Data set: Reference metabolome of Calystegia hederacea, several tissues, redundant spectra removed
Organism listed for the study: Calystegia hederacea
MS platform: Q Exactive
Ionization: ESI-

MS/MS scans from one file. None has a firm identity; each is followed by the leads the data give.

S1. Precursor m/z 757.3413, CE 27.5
59.014/37 C2H3O2-
61.988/15
71.014/30 C3H3O2-
96.960/38
151.076/17 C9H11O2-
162.068/19 C10H10O2-•
177.092/22 C11H13O2-
181.123/14 C11H17O2-
191.056/17 C7H11O6-
207.102/41 C12H15O3-
209.118/100 C12H17O3-
225.113/52 C12H17O4-
227.128/19 C12H19O4-
243.124/13 C12H19O5-
253.092/14
461.203/13 C21H33O11-
671.319/13
689.336/25
Best ion formula, uncertain: C34H58ClO16-. (p = 0.56)

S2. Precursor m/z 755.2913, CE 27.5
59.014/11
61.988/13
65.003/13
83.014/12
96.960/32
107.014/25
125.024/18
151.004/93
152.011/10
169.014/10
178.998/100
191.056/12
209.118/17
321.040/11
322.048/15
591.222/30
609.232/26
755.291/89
Small ions: 125.024 C6H5O3-, 83.014 C4H3O2-, 59.014 C2H3O2-.

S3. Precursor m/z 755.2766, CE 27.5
59.014/21 C2H3O2-
67.019/5 C4H3O-
71.014/7 C3H3O2-
85.029/7 C4H5O2-
87.009/7 C3H3O3-
89.024/5 C3H5O3-
93.034/33 C6H5O-
96.960/13
101.024/4 C4H5O3-
111.045/5 C6H7O2-
134.037/14 C8H6O2-•
173.045/40 C7H9O5-
191.056/100 C7H11O6-
193.050/9 C10H9O4-
207.102/4 C12H15O3-
367.103/40
387.166/69
388.169/8
Best ion formula, uncertain: C35H47O18-. (p = 0.63)

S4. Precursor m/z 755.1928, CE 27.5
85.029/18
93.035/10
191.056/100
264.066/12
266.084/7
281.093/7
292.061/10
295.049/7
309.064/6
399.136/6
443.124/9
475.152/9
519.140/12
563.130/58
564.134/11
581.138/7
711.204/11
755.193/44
Precursor loses CO2 to 711.204. Small ions: 93.035 C6H5O-, 85.029 C4H5O2-.

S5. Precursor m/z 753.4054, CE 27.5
59.014/21 C2H3O2-
71.014/11 C3H3O2-
97.029/11 C5H5O2-
101.024/10 C4H5O3-
109.066/29 C7H9O-
163.113/22 C11H15O-
197.118/35 C11H17O3-
207.102/95 C12H15O3-
209.118/100 C12H17O3-
225.113/36 C12H17O4-
227.129/12 C12H19O4-
235.082/11 C9H15O7-
253.093/29 C9H17O8-
289.181/28 C18H25O3-
291.196/21 C18H27O3-
307.191/21 C18H27O4-
309.207/53 C18H29O4-
461.203/9 C21H33O11-
C39H61O14-; most likely C39H62O14 as [M-H]-. No structure assigned. (p = 0.75)

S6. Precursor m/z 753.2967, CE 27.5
67.019/4 C4H3O-
85.029/4 C4H5O2-
87.009/5 C3H3O3-
93.035/28 C6H5O-
111.045/4 C6H7O2-
134.037/9
173.045/20 C7H9O5-
191.056/100 C7H11O6-
192.059/4
193.050/7 C10H9O4-
367.103/46
368.107/5
Best ion formula, uncertain: C36H49O17-. (p = 0.57)

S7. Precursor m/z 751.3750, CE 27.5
59.014/26 C2H3O2-
61.988/94
71.014/14 C3H3O2-
83.050/7 C5H7O-
96.960/12
101.024/10 C4H5O3-
113.025/8 C5H5O3-
169.123/29 C10H17O2-
173.045/9 C7H9O5-
191.056/19 C7H11O6-
197.118/55 C11H17O3-
209.118/100 C12H17O3-
253.092/7
649.379/8
687.323/19 C33H51O15-
719.349/42 C34H55O16-
720.354/8
751.378/59 C35H59O17- (precursor)
Best ion formula, uncertain: C35H59O17-. (p = 0.77)

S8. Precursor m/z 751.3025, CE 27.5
59.014/54 C2H3O2-
71.014/60 C3H3O2-
73.029/30 C3H5O2-
83.014/13 C4H3O2-
85.029/33 C4H5O2-
89.024/19 C3H5O3-
99.009/17 C4H3O3-
101.024/49 C4H5O3-
113.024/39 C5H5O3-
161.045/15 C6H9O5-
191.056/12 C7H11O6-
371.207/18 C19H31O7-
503.249/42
575.269/18
647.292/21 C30H47O15-
665.302/39 C30H49O16-
707.312/100
708.314/23
Best ion formula, uncertain: C33H51O19-. (p = 0.83)

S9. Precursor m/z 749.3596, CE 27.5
59.014/100 C2H3O2-
71.014/75 C3H3O2-
73.029/14 C3H5O2-
83.014/10 C4H3O2-
85.029/30 C4H5O2-
89.024/38 C3H5O3-
96.960/11
101.024/39 C4H5O3-
113.024/38 C5H5O3-
119.035/14 C4H7O4-
191.056/14 C7H11O6-
483.297/9 C26H43O8-
645.348/92
646.353/19
663.359/65
664.364/13
705.370/36 C34H57O15-
706.373/9
C35H57O17-; most likely C35H58O17 as [M-H]-. No structure assigned. (p = 0.73)

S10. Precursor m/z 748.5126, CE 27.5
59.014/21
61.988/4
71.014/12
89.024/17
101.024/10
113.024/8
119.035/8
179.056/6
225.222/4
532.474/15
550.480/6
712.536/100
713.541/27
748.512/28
Ion formula C40H75ClNO9-; adduct and structure open.

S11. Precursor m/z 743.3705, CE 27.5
59.014/26 C2H3O2-
71.014/32 C3H3O2-
73.029/12 C3H5O2-
83.014/6 C4H3O2-
85.029/14 C4H5O2-
87.009/5 C3H3O3-
89.024/7 C3H5O3-
96.960/7
99.009/4 C4H3O3-
101.024/19 C4H5O3-
113.024/14 C5H5O3-
143.035/4 C6H7O4-
161.045/4 C6H9O5-
173.045/3 C7H9O5-
191.056/8 C7H11O6-
209.118/5 C12H17O3-
375.239/3 C19H35O7-
743.370/100 C33H59O18- (precursor)
Best ion formula, uncertain: C33H59O18-. (p = 0.59)

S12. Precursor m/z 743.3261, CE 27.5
59.014/40 C2H3O2-
71.014/21 C3H3O2-
85.030/12 C4H5O2-
89.024/16 C3H5O3-
96.960/25
101.024/13 C4H5O3-
113.024/12 C5H5O3-
173.045/17 C7H9O5-
191.056/53 C7H11O6-
197.118/26 C11H17O3-
209.118/42 C12H17O3-
227.128/11
291.196/10
309.207/100 C18H29O4-
397.134/37
415.145/40 C15H27O13-
707.349/21
743.327/78 C33H56ClO16- (precursor)
Best ion formula, uncertain: C33H56ClO16-. (p = 0.51)

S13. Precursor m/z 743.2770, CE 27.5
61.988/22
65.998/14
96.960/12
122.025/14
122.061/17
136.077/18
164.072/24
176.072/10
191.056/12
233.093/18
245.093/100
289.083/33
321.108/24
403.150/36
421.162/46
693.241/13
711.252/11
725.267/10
Precursor loses CH4O to 711.252. Small ions: 136.077 C8H10NO-, 122.061 C7H8NO-.

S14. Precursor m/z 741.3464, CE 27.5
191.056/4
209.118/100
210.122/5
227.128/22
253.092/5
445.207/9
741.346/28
Unknown.

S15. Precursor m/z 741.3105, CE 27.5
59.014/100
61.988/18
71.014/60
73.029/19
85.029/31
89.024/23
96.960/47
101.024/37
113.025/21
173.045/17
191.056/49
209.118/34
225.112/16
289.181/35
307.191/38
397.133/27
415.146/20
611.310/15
Small ions: 113.025 C5H5O3-, 101.024 C4H5O3-, 89.024 C3H5O3-, 85.029 C4H5O2-, 73.029 C3H5O2-, 71.014 C3H3O2-, 59.014 C2H3O2-.

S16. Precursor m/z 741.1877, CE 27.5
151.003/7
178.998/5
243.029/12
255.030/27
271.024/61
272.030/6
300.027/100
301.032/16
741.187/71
Ion formula C32H37O20-; adduct and structure open.

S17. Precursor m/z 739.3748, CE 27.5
59.014/38 C2H3O2-
71.014/23 C3H3O2-
85.030/10 C4H5O2-
89.024/10 C3H5O3-
96.960/9
101.024/15 C4H5O3-
113.024/9 C5H5O3-
167.035/17 C8H7O4-
193.123/10 C12H17O2-
225.149/14 C13H21O3-
341.233/100
342.236/11
359.280/10 C20H39O5-
397.135/11 C15H25O12-
415.145/24 C15H27O13-
635.364/32
653.373/14
695.385/29 C33H59O15-
Best ion formula, uncertain: C34H59O17-. (p = 0.63)

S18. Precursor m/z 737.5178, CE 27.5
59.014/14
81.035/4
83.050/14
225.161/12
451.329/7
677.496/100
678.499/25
Small ions: 83.050 C5H7O-, 59.014 C2H3O2-.

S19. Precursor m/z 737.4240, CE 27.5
61.988/24
72.103/5
78.959/17 O3P-
85.091/5
93.924/5
152.996/6 C3H6O5P-
209.118/70 C12H17O3-
227.128/22
235.082/8
255.233/100 C16H31O2-
256.236/9
279.235/14
309.273/5
465.040/7
491.322/11
585.344/8
646.219/7
737.422/38 C36H66O13P- (precursor)
Best ion formula, uncertain: C36H66O13P-. (p = 0.58)

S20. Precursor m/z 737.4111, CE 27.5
59.014/8 C2H3O2-
69.035/3 C4H5O-
71.014/5 C3H3O2-
101.024/3 C4H5O3-
179.107/6 C11H15O2-
197.118/78 C11H17O3-
198.121/5
241.109/3 C12H17O5-
277.217/25
737.411/100 C39H61O13- (precursor)
C39H61O13-; most likely C39H62O13 as [M-H]-. No structure assigned. (p = 0.77)

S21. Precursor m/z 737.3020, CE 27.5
117.035/5 C8H5O-
134.037/76 C8H6O2-•
149.061/7 C9H9O2-
160.016/8
175.040/9 C10H7O3-
193.050/100 C10H9O4-
194.054/5
299.020/5
737.297/6 C36H49O16- (precursor)
Best ion formula, uncertain: C36H49O16-. (p = 0.58)

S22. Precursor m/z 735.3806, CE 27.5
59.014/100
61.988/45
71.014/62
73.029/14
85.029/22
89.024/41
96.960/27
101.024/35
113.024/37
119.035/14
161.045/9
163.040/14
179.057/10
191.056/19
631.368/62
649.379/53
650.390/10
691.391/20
Precursor loses CO2 to 691.391. Small ions: 119.035 C4H7O4-, 113.024 C5H5O3-, 101.024 C4H5O3-, 89.024 C3H5O3-, 85.029 C4H5O2-, 73.029 C3H5O2-, 71.014 C3H3O2-, 59.014 C2H3O2-.

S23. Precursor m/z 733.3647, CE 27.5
59.014/12 C2H3O2-
61.988/12
71.014/9 C3H3O2-
89.024/4 C3H5O3-
96.960/6
101.024/4 C4H5O3-
113.024/4 C5H5O3-
173.045/4
209.118/100 C12H17O3-
210.121/7
227.128/13 C12H19O4-
253.092/5
629.352/6
647.364/4
Best ion formula, uncertain: C35H57O16-. (p = 0.51)

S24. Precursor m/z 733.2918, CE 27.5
59.014/100 C2H3O2-
61.988/13
71.014/39 C3H3O2-
73.029/19 C3H5O2-
85.029/17 C4H5O2-
89.024/21 C3H5O3-
96.960/29
101.024/32 C4H5O3-
113.024/22 C5H5O3-
161.046/15 C6H9O5-
173.045/10
179.056/17 C6H11O6-
191.056/14
221.066/12 C8H13O7-
263.077/12
543.282/16 C27H43O11-
561.289/16
603.300/25
Best ion formula, uncertain: C33H49O18-. (p = 0.77)

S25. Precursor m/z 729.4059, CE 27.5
59.014/100 C2H3O2-
71.014/12 C3H3O2-
73.029/4 C3H5O2-
85.030/5 C4H5O2-
101.024/7 C4H5O3-
113.024/5 C5H5O3-
161.045/5 C6H9O5-
315.181/9
357.191/4
C37H61O14-; most likely C36H60O12 as [M+HCOO]-. No structure assigned. (p = 0.78)
